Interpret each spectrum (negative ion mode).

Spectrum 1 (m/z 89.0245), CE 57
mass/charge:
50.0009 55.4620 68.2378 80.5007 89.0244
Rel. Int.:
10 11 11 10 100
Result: Best ion formula, uncertain: C3H5O3-. This scan alone may not settle the call. Retention time: 322 s.

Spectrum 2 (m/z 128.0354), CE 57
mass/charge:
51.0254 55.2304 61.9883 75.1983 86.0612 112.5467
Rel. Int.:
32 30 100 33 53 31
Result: Composition C5H6NO3-; not identified further. Much of the strong signal is not assigned to this ion. Retention time: 326 s.

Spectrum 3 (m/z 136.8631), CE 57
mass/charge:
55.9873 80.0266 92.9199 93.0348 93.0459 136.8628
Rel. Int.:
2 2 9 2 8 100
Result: Unknown. Retention time: 328 s.

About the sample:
Source given for the study: Eggerthella lenta
Acquired on: Thermo Q Exactive HF hybrid Orbitrap
Sample: chromatography: HILIC; ACQUITY UPLC BEH Amide (150 x 2.1mm,1.7um); time: 44; material: Bacterial culture supernatant; sample: HR_c_TP3i_2; arg group: HR; time point: TP3
Data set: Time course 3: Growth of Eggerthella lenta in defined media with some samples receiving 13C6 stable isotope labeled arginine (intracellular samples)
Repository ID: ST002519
